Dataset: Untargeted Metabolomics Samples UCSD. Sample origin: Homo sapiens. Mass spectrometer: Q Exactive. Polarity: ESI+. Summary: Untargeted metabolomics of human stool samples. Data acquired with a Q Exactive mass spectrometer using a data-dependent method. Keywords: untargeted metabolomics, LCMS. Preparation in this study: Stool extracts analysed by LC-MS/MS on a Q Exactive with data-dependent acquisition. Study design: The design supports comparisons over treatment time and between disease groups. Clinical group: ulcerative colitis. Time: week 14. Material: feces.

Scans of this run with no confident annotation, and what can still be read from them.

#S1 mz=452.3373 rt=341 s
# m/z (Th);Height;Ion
69.0702;4;C5H9+
81.0701;10;C6H9+
89.0598;6;
90.9768;5;
91.8921;4;
93.0699;6;C7H9+
95.0857;8;C7H11+
109.1014;6;C8H13+
121.1014;7;C9H13+
133.1015;5;C10H13+
135.1173;9;C10H15+
147.1171;6;C11H15+
149.1329;9;C11H17+
161.1326;6;C12H17+
162.0221;8;
163.1484;5;C12H19+
175.1485;4;C13H19+
195.1381;6;C12H19O2+
201.1642;5;C15H21+
211.1483;5;C16H19+
215.1798;7;C16H23+
221.1542;6;C14H21O2+
229.1949;4;
321.2578;7;C24H33+ (loss of C2H13NO5)
339.2682;12;C24H35O+ (loss of C2H11NO4)
340.2711;4;
357.2790;100;C24H37O2+ (loss of C2H9NO3)
358.2823;27;
Interpretation: Tentatively CC(=O)OC1CC2CC(O)CCC2(C)C2CCC3(C)C(C(C)CCC(=O)O)CCC3C12 or a related isomer (C26H42O5, [M+NH4]+).
Ranked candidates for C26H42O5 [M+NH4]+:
25% CC(=O)OC1CCC2(C)C(CCC3C2CC(O)C2(C)C(C(C)CCC(=O)O)CCC32)C1
13% CC(=O)OC1CCC2(C)C(C1)CC(O)C1C2CCC2(C)C(C(C)CCC(=O)O)CCC12
13% CC(=O)OC1CC2CC(O)CCC2(C)C2CCC3(C)C(C(C)CCC(=O)O)CCC3C12
7% CC(=O)OC1CC2C(CCC3CC(O)CCC32C)C2CCC(C(C)CCC(=O)O)C12C
42% none of these

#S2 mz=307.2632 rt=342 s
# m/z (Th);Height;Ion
57.0704;39;C4H9+
67.0546;20;C5H7+
69.0702;19;C5H9+
71.0859;33;C5H11+
79.0544;12;C6H7+
81.0701;22;C6H9+
85.1013;22;C6H13+
90.9767;100;
93.0699;12;C7H9+
95.0856;43;C7H11+
107.0858;18;C8H11+
109.1015;31;C8H13+ (loss of C12H22O2)
111.0443;14;C6H7O2+ (loss of C14H28)
121.1013;23;C9H13+ (loss of C11H22O2)
123.1170;17;C9H15+ (loss of C11H20O2)
135.1172;20;C10H15+ (loss of C10H20O2)
139.0759;14;C8H11O2+ (loss of C12H24)
149.1329;16;C11H17+ (loss of C9H18O2)
153.0913;13;C9H13O2+ (loss of C11H22)
163.1482;11;C12H19+ (loss of C8H16O2)
167.1071;12;C10H15O2+ (loss of C10H20)
181.1225;19;C11H17O2+ (loss of C9H18)
209.1535;18;C13H21O2+ (loss of C7H14)
223.1699;33;C14H23O2+ (loss of C6H12)
237.1852;35;C15H25O2+ (loss of C5H10)
251.2006;50;C16H27O2+ (loss of C4H8)
265.2166;13;C17H29O2+ (loss of C3H6)
307.2633;24;precursor
Interpretation: The ion is C20H35O2+.

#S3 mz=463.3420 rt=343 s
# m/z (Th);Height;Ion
57.0704;10;C4H9+
67.0547;10;C5H7+
69.0703;15;C5H9+
80.0548;6;
81.0700;22;C6H9+
83.0857;7;C6H11+
89.0598;49;
91.8918;16;
93.0700;16;C7H9+
95.0856;16;C7H11+
102.0676;11;
109.0649;14;C7H9O+
109.1015;10;C8H13+
111.0730;7;
119.0858;8;C9H11+
121.1014;10;C9H13+
127.0757;10;C7H11O2+
131.0860;10;C10H11+
133.0862;36;
135.0809;7;C9H11O+
137.0602;14;C8H9O2+
149.0963;100;C10H13O+
165.0912;6;C10H13O2+
177.1123;10;
187.1483;6;C14H19+
189.1277;6;C13H17O+
205.1588;6;C14H21O+
411.3612;7;
Interpretation: Best ion formula, uncertain: C28H47O5+.

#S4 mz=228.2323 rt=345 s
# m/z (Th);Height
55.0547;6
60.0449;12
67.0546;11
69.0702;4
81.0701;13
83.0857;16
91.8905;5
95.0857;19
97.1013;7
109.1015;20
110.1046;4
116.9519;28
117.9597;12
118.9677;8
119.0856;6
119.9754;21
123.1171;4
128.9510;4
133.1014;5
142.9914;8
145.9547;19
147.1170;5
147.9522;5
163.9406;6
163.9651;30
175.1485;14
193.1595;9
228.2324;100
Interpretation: Best ion formula, uncertain: C14H30NO+. A better scan would help confirm this.

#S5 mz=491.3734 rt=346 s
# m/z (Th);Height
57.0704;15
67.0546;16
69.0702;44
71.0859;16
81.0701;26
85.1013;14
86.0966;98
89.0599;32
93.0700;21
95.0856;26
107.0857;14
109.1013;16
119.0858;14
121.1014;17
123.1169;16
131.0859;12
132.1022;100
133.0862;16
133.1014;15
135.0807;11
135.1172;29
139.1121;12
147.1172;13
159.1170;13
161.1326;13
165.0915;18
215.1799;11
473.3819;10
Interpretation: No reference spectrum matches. Formula: undetermined. Low-mass fragments fit 165.0915 C10H13O2+, 161.1326 C12H17+, 159.1170 C12H15+, 147.1172 C11H15+, 139.1121 C9H15O+, 135.1172 C10H15+, 135.0807 C9H11O+, 133.1014 C10H13+, 133.0862 C6H13O3+, 132.1022 C6H14NO2+, 131.0859 C10H11+, 123.1169 C9H15+, 121.1014 C9H13+, 119.0858 C9H11+, 109.1013 C8H13+, 107.0857 C8H11+, 95.0856 C7H11+, 93.0700 C7H9+, 89.0599 C4H9O2+, 86.0966 C5H12N+, 85.1013 C6H13+, 81.0701 C6H9+, 71.0859 C5H11+, 69.0702 C5H9+, 67.0546 C5H7+, 57.0704 C4H9+.

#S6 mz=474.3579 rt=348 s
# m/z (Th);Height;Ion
58.0718;5;
67.0544;7;C5H7+
81.0702;10;C6H9+
87.0035;6;
93.0701;7;C7H9+
100.9849;6;
109.1015;15;C8H13+
112.0131;7;
113.9232;7;
122.1271;6;
133.1015;12;C10H13+
165.0912;100;C10H13O2+
166.0947;11;
176.0973;7;
182.1310;6;
196.9609;6;
201.1641;9;C15H21+
202.0364;6;
205.1225;74;C13H17O2+
206.1263;12;
368.9400;8;
391.7016;6;
411.2606;6;
454.9936;7;
Interpretation: C29H48NO4+; most likely C29H44O4 as [M+NH4]+. No structure assigned.
Ranked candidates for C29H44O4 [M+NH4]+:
32% CC(=CCCC(C)=CCCC1(C)CCc2c(C)c(O)c(C)c(C)c2O1)CCC=C(CO)CO
7% COc1cc(C)c(OC)c(CC=C(C)CC(O)C=C(C)CCC=C(C)C(O)CC=C(C)C)c1 (in silico)
61% none of these

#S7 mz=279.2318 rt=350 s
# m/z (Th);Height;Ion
55.0183;16;C3H3O+
55.0547;11;C4H7+
57.0703;14;C4H9+
67.0546;47;C5H7+
69.0702;42;C5H9+
71.0858;24;C5H11+
79.0544;16;C6H7+
80.9480;18;
81.0701;75;C6H9+ (loss of C12H22O2)
83.0493;12;C5H7O+ (loss of C13H24O)
90.9766;15;
93.0700;20;C7H9+ (loss of C11H22O2)
95.0856;66;C7H11+ (loss of C11H20O2)
99.0805;15;C6H11O+ (loss of C12H20O)
107.0857;23;C8H11+ (loss of C10H20O2)
109.1014;32;C8H13+ (loss of C10H18O2)
121.1014;31;C9H13+ (loss of C9H18O2)
123.1169;16;C9H15+ (loss of C9H16O2)
135.1172;17;C10H15+ (loss of C8H16O2)
137.1328;11;C10H17+ (loss of C8H14O2)
139.1120;25;C9H15O+ (loss of C9H16O)
147.1172;16;C11H15+ (loss of C7H16O2)
149.0235;100;
165.1275;12;C11H17O+ (loss of C7H14O)
182.1907;11;
238.2531;39;
261.2214;11;C18H29O+ (loss of H2O)
279.2320;62;precursor
Interpretation: The ion is C18H31O2+. Class: Fatty Acyls.

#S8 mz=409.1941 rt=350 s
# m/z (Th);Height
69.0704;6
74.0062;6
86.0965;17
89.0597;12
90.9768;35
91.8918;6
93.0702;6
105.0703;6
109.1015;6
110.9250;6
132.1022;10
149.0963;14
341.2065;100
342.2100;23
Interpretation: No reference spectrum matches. Formula: undetermined. Low-mass fragments fit 149.0963 C10H13O+, 132.1022 C6H14NO2+, 109.1015 C8H13+, 105.0703 C8H9+, 93.0702 C7H9+, 89.0597 C4H9O2+, 86.0965 C5H12N+, 69.0704 C5H9+.

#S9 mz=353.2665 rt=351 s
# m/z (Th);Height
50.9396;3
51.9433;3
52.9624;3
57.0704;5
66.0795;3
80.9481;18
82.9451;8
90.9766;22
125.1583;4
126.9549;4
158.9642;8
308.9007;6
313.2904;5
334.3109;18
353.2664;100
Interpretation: The ion is C19H38NaO4+. Another ion of the same compound would help confirm this.

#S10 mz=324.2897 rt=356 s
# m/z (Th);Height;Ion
55.0547;3;
57.0704;8;C4H9+
62.0605;100;C2H8NO+
67.0546;6;C5H7+
69.0702;9;C5H9+
71.0858;8;C5H11+
81.0700;12;C6H9+
83.0856;7;C6H11+
85.1013;5;C6H13+
93.0699;3;
95.0856;13;C7H11+
97.0650;3;
97.1013;5;C7H13+
107.0857;4;
109.1013;7;C8H13+
121.1014;5;C9H13+
123.1170;4;
135.1171;5;C10H15+ (loss of C10H23NO2)
139.1120;2;
149.1326;5;C11H17+ (loss of C9H21NO2)
163.1483;4;
177.1639;3;
245.2263;3;
247.2421;7;C18H31+ (loss of C2H7NO2)
265.2525;6;C18H33O+ (loss of C2H5NO)
306.2792;3;
307.2633;3;
324.2895;12;precursor
Interpretation: A weak lead: NAE 18:2, C20H37NO2, [M+H]+.

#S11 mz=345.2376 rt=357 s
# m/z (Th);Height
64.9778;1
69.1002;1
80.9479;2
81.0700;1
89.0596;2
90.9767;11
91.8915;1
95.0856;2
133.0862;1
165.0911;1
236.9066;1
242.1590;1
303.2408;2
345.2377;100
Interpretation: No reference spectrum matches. Formula: undetermined. Low-mass fragments fit 133.0862 C6H13O3+, 95.0856 C7H11+, 89.0596 C4H9O2+, 81.0700 C6H9+.

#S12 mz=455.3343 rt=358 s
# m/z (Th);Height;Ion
55.0386;4;
57.0704;8;C4H9+
59.0428;4;
77.9543;5;
81.0701;5;C6H9+
89.0599;11;
90.9767;11;
91.1046;5;
101.0040;5;
103.8781;5;
115.0367;51;C3H8NaO3+
133.1011;5;C10H13+
156.8274;5;
198.9888;6;
269.9211;6;
273.9562;5;
277.1280;6;
442.2431;5;
455.3344;100;precursor
Interpretation: Best ion formula, uncertain: C24H48NaO6+.
Ranked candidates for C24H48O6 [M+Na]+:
7% Octadecyl D-glucoside, CCCCCCCCCCCCCCCCCCOC1OC(CO)C(O)C(O)C1O
93% none of these

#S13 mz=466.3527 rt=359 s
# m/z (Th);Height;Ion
64.9778;8;
69.0703;5;C5H9+
81.0701;13;C6H9+
89.0598;100;
90.9767;8;
91.8898;7;
91.8926;6;
101.0596;5;C5H9O2+
105.0701;5;C8H9+
107.0858;10;C8H11+
109.1012;6;C8H13+
121.1013;5;C9H13+
133.0863;55;
135.1168;8;C10H15+
147.1172;6;C11H15+
149.1328;10;C11H17+
163.1482;5;C12H19+
175.1490;7;C13H19+
177.1123;17;
215.1796;7;C16H23+
221.1534;5;C14H21O2+
247.1695;6;C16H23O2+
275.2006;7;C18H27O2+ (loss of C9H21NO3)
283.1754;58;
321.2582;6;C24H33+ (loss of C3H15NO5)
339.2680;13;C24H35O+ (loss of C3H13NO4)
357.2789;94;C24H37O2+ (loss of C3H11NO3)
358.2825;26;
Interpretation: Best ion formula, uncertain: C27H48NO5+.

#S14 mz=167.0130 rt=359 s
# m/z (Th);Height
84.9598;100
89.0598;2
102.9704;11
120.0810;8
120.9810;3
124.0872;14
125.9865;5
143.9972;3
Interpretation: Reads as calcium adduct ion (CaC5H7N2O2+).

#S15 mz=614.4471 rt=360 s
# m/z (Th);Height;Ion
57.0704;25;C4H9+
59.0496;10;C3H7O+
71.0859;26;C5H11+
73.0650;7;C4H9O+
85.1013;18;C6H13+
87.0441;14;C4H7O2+
89.0598;54;C4H9O2+
90.0631;3;
91.8903;2;
97.1013;5;C7H13+
103.0391;100;C4H7O3+
103.0754;11;C5H11O2+
113.0597;4;C6H9O2+
117.0912;8;C6H13O2+
119.0706;3;
121.0861;3;
131.0706;5;C6H11O3+
133.0862;20;C6H13O3+
147.0655;8;C6H11O4+
147.1015;4;
177.1124;5;C8H17O4+
257.2468;3;
297.1904;3;
301.2733;2;
304.9569;2;
321.0122;3;
333.3250;2;
339.0214;2;
Interpretation: Likely CCCCCCCCCCCCOCCOCCOCCOCCOCCOCCOCCOCCOCC(=O)O or a close isomer (C30H60O11, [M+NH4]+).
Ranked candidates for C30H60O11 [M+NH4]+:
73% CCCCCCCCCCCCOCCOCCOCCOCCOCCOCCOCCOCCOCC(=O)O
27% none of these

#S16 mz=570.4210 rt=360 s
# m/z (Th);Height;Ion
57.0704;31;C4H9+
59.0496;13;C3H7O+
71.0858;29;C5H11+
73.0650;6;C4H9O+
83.0858;2;
85.1012;17;C6H13+
87.0441;15;C4H7O2+
89.0598;52;C4H9O2+
97.1013;5;C7H13+
99.1170;3;
103.0390;100;C4H7O3+
103.0754;15;C5H11O2+
104.0424;4;
111.1169;4;
117.0912;7;C6H13O2+
119.0706;2;
121.0862;3;
131.0705;6;C6H11O3+
133.0862;18;C6H13O3+
147.0654;10;C6H11O4+
147.1016;6;C7H15O3+
163.0965;3;
175.0965;3;
177.1122;5;C8H17O4+
191.0918;3;
207.1230;3;
235.1174;4;
257.2475;4;
Interpretation: Tentatively CCCCCCCCCCCCOCCOCCOCCOCCOCCOCCOCCOCC(=O)O or a related isomer (C28H56O10, [M+NH4]+).
Ranked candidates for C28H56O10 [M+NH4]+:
55% CCCCCCCCCCCCOCCOCCOCCOCCOCCOCCOCCOCC(=O)O
45% none of these

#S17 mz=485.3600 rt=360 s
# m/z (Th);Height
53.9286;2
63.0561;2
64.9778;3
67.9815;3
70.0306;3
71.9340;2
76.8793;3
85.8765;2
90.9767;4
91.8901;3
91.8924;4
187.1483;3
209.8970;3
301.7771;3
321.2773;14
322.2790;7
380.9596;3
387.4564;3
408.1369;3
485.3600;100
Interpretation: Best ion formula, uncertain: C29H50NaO4+. Another ion of the same compound would help confirm this.

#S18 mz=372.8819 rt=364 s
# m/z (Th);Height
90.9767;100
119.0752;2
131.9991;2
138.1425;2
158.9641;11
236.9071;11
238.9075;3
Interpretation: Reads as inorganic or metal-containing ion.

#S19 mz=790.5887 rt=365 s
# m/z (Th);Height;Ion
57.0704;5;C4H9+
71.0859;3;
85.1014;3;
87.0442;12;C4H7O2+
89.0598;100;C4H9O2+
90.0631;5;
104.1161;2;
117.0913;3;
133.0863;65;C6H13O3+
134.0899;6;
151.9464;2;
177.1124;14;C8H17O4+
287.3172;2;
348.7435;2;
698.6037;3;
Interpretation: Best ion formula, uncertain: C39H84NO14+.
Ranked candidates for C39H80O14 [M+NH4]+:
47% CCCCCCCCCCCCCOCCOCCOCCOCCOCCOCCOCCOCCOCCOCCOCCOCCOCCO
53% none of these
